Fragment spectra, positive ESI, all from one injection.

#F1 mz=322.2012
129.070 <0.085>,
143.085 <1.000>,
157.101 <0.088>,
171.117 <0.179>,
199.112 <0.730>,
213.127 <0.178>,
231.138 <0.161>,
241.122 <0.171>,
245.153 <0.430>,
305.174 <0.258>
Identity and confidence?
Ion C18H28NO4+, likely [M+NH4]+ of C18H24O4; structure open. Elutes at 269 s.

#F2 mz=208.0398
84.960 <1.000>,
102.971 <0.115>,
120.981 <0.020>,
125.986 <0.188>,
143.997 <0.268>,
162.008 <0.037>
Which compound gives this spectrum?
Probably not a sample metabolite as such: calcium adduct ion, CaC7H10N3O2+. (p = 0.80). Elutes at 272 s.

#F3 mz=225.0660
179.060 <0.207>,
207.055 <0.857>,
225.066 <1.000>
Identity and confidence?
[M+H]+ of C13H8N2O2, probably phenazine-1-carboxylic acid, O=C(O)c1cccc2nc3ccccc3nc12. (p = 0.90). Elutes at 270 s.
Ranked candidates for C13H8N2O2 [M+H]+: 0.90 phenazine-1-carboxylic acid, O=C(O)c1cccc2nc3ccccc3nc12; 0.10 not listed
Peaks: 179.060 C12H7N2+; 207.055 C13H7N2O+; 225.066 C13H9N2O2+ precursor

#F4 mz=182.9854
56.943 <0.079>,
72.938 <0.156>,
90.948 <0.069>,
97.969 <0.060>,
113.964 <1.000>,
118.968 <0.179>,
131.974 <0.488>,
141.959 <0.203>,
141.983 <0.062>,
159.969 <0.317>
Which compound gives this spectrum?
Reads as inorganic or metal-containing ion. (p = 0.80). Elutes at 270 s.

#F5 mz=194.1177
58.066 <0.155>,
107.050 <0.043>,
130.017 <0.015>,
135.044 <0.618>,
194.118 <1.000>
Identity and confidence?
[M]+ of C11H16NO2; a weak lead is (4-carboxyphenyl)methyl-trimethylazanium, C[N+](C)(C)Cc1ccc(C(=O)O)cc1 or something close to it. (p = 0.52). Elutes at 271 s.
Ranked candidates for C11H16NO2 [M]+: 0.35 (4-carboxyphenyl)methyl-trimethylazanium, C[N+](C)(C)Cc1ccc(C(=O)O)cc1; 0.06 (3-carboxyphenyl)methyl-trimethylazanium, C[N+](C)(C)Cc1cccc(C(=O)O)c1; 0.59 not listed
Peaks: 58.066 C3H8N+; 107.050 C7H7O+; 135.044 C8H7O2+; 194.118 C11H16NO2+ precursor

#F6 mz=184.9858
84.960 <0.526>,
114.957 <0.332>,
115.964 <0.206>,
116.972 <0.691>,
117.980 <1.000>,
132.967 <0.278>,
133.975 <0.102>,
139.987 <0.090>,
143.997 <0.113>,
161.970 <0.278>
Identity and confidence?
Reads as inorganic or metal-containing ion. (p = 0.80). Elutes at 271 s.

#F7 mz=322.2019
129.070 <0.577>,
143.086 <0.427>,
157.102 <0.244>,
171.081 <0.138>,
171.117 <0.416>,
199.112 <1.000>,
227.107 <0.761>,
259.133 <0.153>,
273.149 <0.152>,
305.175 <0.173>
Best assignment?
Ion C18H28NO4+, likely [M+NH4]+ of C18H24O4; structure open. (p = 0.89). Elutes at 272 s.
Peaks: 129.070 C10H9+; 143.086 C11H11+; 157.102 C12H13+; 171.081 C12H11O+; 171.117 C13H15+; 227.107 C15H15O2+; 259.133 C16H19O3+; 273.149 C17H21O3+; 305.175 C18H25O4+

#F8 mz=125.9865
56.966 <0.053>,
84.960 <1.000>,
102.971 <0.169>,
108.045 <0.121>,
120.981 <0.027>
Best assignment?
Probably not a sample metabolite as such: calcium adduct ion, CaC3H4NO2+. (p = 0.65). Elutes at 272 s.

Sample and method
Organism: Pseudomonas aeruginosa
Mass spectrometer: Q Exactive Focus
Preparation in this study: UHPLC-HRMS on a Q Exactive Focus in positive ionisation mode.
This injection: strain: PA14; genotype: M1 mutant; method: UHPLC-HRMS Q Exactive Focus positive mode
Data set: PA M1 PA14 dataset workshop material
MassIVE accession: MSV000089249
